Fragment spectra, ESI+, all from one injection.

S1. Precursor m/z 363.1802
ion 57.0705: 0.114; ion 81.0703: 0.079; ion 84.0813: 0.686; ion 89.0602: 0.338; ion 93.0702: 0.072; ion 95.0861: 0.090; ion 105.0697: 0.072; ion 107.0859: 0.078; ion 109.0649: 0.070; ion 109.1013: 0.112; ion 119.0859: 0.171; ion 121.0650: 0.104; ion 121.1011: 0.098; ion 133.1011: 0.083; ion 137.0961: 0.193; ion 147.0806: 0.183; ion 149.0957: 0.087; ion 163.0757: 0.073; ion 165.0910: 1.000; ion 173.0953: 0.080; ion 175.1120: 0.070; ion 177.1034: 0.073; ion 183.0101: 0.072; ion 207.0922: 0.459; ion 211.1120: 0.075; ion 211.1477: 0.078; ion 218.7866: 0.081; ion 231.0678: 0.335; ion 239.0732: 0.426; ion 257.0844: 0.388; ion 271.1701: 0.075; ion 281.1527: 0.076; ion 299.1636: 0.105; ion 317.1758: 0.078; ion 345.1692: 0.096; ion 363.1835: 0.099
Losses from the precursor: CH2O2 + H2O to 299.1636. Fragments with one fitting formula: 137.0961 C9H13O+, 133.1011 C10H13+, 121.1011 C9H13+, 121.0650 C8H9O+, 119.0859 C9H11+, 109.1013 C8H13+, 109.0649 C7H9O+, 107.0859 C8H11+, 105.0697 C8H9+, 95.0861 C7H11+, 93.0702 C7H9+, 89.0602 C4H9O2+, 84.0813 C5H10N+, 81.0703 C6H9+. No confident formula. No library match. Elutes at 5.8 min.

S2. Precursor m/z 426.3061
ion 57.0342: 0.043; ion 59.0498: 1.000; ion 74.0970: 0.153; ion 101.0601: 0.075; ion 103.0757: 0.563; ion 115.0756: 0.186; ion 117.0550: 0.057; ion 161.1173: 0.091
Likely formula C20H40O8 ([M+NH4]+, ion C20H44NO8+). Elutes at 5.8 min.
Fragment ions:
- m/z 161.1173 C8H17O3+
- m/z 117.0550 C5H9O3+
- m/z 115.0756 C6H11O2+
- m/z 103.0757 C5H11O2+
- m/z 101.0601 C5H9O2+
- m/z 59.0498 C3H7O+
- m/z 57.0342 C3H5O+

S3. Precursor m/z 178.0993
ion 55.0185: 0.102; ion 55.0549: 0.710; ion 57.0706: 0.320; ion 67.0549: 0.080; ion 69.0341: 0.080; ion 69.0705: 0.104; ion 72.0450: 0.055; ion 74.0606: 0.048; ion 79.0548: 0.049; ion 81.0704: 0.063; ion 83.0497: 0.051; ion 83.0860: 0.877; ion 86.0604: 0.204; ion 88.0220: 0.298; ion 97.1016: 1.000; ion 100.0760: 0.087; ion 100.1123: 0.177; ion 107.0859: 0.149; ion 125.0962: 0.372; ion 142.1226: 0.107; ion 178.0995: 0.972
Likely formula C8H16ClNO ([M+H]+, ion C8H17ClNO+). Elutes at 5.9 min.
Possible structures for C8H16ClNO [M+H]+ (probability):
- 8-chlorooctanamide, NC(=O)CCCCCCCCl (0.34)
- 3-chlorooctanamide, CCCCCC(Cl)CC(N)=O (0.06)
- none of these (0.60)
Fragment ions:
- m/z 178.0995 precursor
- m/z 142.1226 C8H16NO+ loss of HCl
- m/z 100.1123 C6H14N+ loss of C2H3ClO
- m/z 100.0760 C5H10NO+ loss of C3H7Cl
- m/z 97.1016 C7H13+ loss of CH4ClNO
- m/z 86.0604 C4H8NO+ loss of C4H9Cl
- m/z 83.0860 C6H11+ loss of C2H6ClNO
- m/z 83.0497 C5H7O+ loss of C3H10ClN
- m/z 81.0704 C6H9+ loss of C2H8ClNO
- m/z 79.0548 C6H7+ loss of C2H10ClNO
- m/z 74.0606 C3H8NO+ loss of C5H9Cl
- m/z 72.0450 C3H6NO+ loss of C5H11Cl
- m/z 69.0705 C5H9+ loss of C3H8ClNO
- m/z 69.0341 C4H5O+ loss of C4H12ClN
- m/z 67.0549 C5H7+ loss of C3H10ClNO
- m/z 57.0706 C4H9+ loss of C4H8ClNO
- m/z 55.0549 C4H7+ loss of C4H10ClNO
- m/z 55.0185 C3H3O+ loss of C5H14ClN

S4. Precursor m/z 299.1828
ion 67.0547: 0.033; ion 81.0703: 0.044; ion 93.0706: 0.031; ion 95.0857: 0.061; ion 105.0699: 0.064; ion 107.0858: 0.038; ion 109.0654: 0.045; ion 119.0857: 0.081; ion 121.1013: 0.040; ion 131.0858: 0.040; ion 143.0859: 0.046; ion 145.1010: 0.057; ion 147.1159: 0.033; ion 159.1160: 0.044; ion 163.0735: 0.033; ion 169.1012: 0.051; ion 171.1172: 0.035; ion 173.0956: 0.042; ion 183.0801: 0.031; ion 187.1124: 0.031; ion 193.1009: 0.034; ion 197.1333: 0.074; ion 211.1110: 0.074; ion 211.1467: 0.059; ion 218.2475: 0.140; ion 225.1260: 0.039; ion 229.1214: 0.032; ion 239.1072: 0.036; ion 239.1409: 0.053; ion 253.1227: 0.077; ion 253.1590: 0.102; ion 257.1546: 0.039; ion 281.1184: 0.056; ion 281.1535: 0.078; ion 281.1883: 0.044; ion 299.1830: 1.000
Fragments with one fitting formula: 171.1172 C13H15+, 169.1012 C13H13+, 145.1010 C11H13+, 143.0859 C11H11+, 131.0858 C10H11+, 121.1013 C9H13+, 119.0857 C9H11+, 107.0858 C8H11+, 105.0699 C8H9+, 95.0857 C7H11+, 81.0703 C6H9+, 67.0547 C5H7+. No confident formula. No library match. Elutes at 5.9 min.

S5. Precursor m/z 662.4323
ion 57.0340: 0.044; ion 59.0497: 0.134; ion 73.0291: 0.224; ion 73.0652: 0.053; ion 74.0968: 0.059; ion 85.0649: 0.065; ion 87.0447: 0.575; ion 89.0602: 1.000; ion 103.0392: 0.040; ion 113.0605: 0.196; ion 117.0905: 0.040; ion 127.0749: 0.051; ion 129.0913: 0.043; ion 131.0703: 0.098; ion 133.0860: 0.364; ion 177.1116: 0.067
Likely formula C30H60O14 ([M+NH4]+, ion C30H64NO14+). Elutes at 5.9 min.
Possible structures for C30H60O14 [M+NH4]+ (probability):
- C=CCOCCOCCOCCOCCOCCOCCOCCOCCOCCOCCOCCOCCOCCOC (0.18)
- COCCOCCOCCOCCOCCOCCOCCOCCOCCOCCOCCOCCC(=O)OC(C)(C)C (0.04)
- CCOC(=O)CCOCCOCCOCCOCCOCCOCCOCCOCCOCCOCCOCCOC(C)C (0.03)
- none of these (0.75)
Fragment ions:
- m/z 177.1116 C8H17O4+
- m/z 133.0860 C6H13O3+
- m/z 131.0703 C6H11O3+
- m/z 129.0913 C7H13O2+
- m/z 127.0749 C7H11O2+
- m/z 117.0905 C6H13O2+
- m/z 113.0605 C6H9O2+
- m/z 103.0392 C4H7O3+
- m/z 89.0602 C4H9O2+
- m/z 87.0447 C4H7O2+
- m/z 85.0649 C5H9O+
- m/z 73.0652 C4H9O+
- m/z 73.0291 C3H5O2+
- m/z 59.0497 C3H7O+
- m/z 57.0340 C3H5O+

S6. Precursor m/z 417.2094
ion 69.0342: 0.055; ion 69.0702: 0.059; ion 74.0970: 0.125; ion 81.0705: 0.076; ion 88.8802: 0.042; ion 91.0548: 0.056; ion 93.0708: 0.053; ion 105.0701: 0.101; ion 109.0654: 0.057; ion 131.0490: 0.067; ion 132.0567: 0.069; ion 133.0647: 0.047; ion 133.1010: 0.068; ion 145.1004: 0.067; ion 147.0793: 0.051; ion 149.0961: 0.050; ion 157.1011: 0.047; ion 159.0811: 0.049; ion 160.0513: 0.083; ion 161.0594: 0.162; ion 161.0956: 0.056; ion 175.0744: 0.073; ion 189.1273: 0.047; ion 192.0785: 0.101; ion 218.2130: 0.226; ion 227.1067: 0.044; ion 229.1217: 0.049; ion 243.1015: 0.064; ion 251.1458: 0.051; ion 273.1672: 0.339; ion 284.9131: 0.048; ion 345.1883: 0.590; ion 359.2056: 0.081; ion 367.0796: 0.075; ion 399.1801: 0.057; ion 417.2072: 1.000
Fragments with one fitting formula: 157.1011 C12H13+, 149.0961 C10H13O+, 133.1010 C10H13+, 133.0647 C9H9O+, 131.0490 C9H7O+, 105.0701 C8H9+, 91.0548 C7H7+, 69.0702 C5H9+. No confident formula. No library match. Elutes at 5.9 min.

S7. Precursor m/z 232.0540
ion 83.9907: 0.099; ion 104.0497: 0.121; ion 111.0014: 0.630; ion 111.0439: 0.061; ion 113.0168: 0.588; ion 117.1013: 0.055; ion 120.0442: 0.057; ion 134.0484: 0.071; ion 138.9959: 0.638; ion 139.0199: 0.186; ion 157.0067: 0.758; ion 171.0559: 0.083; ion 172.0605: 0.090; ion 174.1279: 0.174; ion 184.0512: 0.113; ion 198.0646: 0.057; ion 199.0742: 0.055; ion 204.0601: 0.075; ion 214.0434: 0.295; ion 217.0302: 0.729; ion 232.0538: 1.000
Losses from the precursor: H2O to 214.0434, CH4S to 184.0512. Fragments with one fitting formula: 120.0442 C7H6NO+, 104.0497 C7H6N+. No confident formula. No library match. Elutes at 5.9 min.

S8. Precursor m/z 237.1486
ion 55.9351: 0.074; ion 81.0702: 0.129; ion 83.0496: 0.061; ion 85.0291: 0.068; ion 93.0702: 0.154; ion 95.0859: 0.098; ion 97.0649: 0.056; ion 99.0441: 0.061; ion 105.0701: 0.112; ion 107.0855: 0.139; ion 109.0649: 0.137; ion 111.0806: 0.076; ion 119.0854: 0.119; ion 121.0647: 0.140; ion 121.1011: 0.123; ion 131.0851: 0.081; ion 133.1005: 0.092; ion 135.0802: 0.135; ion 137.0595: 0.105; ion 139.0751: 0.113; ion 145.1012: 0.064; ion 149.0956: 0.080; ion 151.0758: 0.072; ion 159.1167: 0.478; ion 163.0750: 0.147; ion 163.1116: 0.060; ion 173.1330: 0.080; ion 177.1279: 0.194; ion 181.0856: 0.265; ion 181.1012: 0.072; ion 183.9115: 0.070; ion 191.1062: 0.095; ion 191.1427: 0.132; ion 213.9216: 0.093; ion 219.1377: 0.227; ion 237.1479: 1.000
Likely formula C14H20O3 ([M+H]+, ion C14H21O3+). Elutes at 5.9 min.
Fragment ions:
- m/z 237.1479 precursor
- m/z 219.1377 C14H19O2+ loss of H2O
- m/z 191.1427 C13H19O+ loss of CH2O2
- m/z 191.1062 C12H15O2+ loss of C2H6O
- m/z 181.0856 C10H13O3+ loss of C4H8
- m/z 177.1279 C12H17O+ loss of C2H4O2
- m/z 173.1330 C13H17+ loss of CH2O2 + H2O
- m/z 163.1116 C11H15O+ loss of C3H6O2
- m/z 163.0750 C10H11O2+ loss of C4H10O
- m/z 159.1167 C12H15+ loss of C2H6O3
- m/z 151.0758 C9H11O2+ loss of C5H10O
- m/z 149.0956 C10H13O+ loss of C4H8O2
- m/z 145.1012 C11H13+ loss of C3H8O3
- m/z 139.0751 C8H11O2+ loss of C6H10O
- m/z 137.0595 C8H9O2+ loss of C6H12O
- m/z 135.0802 C9H11O+ loss of C5H10O2
- m/z 133.1005 C10H13+ loss of C4H8O3
- m/z 131.0851 C10H11+ loss of C4H10O3
- m/z 121.1011 C9H13+ loss of C5H8O3
- m/z 121.0647 C8H9O+ loss of C6H12O2
- m/z 119.0854 C9H11+ loss of C5H10O3
- m/z 111.0806 C7H11O+ loss of C7H10O2
- m/z 109.0649 C7H9O+ loss of C7H12O2
- m/z 107.0855 C8H11+ loss of C6H10O3
- m/z 105.0701 C8H9+ loss of C6H12O3
- m/z 99.0441 C5H7O2+ loss of C9H14O
- m/z 97.0649 C6H9O+ loss of C8H12O2
- m/z 95.0859 C7H11+ loss of C7H10O3
- m/z 93.0702 C7H9+ loss of C7H12O3
- m/z 85.0291 C4H5O2+ loss of C10H16O
- m/z 83.0496 C5H7O+ loss of C9H14O2
- m/z 81.0702 C6H9+ loss of C8H12O3

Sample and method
Source given for the study: environmental samples
Mass spectrometer: Q Exactive HF
Preparation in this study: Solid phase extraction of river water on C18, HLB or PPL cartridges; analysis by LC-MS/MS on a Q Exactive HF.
Sample metadata: material: river water dissolved organic matter; extract: PPL solid phase extraction
Project: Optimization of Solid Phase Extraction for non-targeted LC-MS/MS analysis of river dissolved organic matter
Keywords: DOM, River, Non-targeted metabolomics, SPE, LC-MS/MS
Accession: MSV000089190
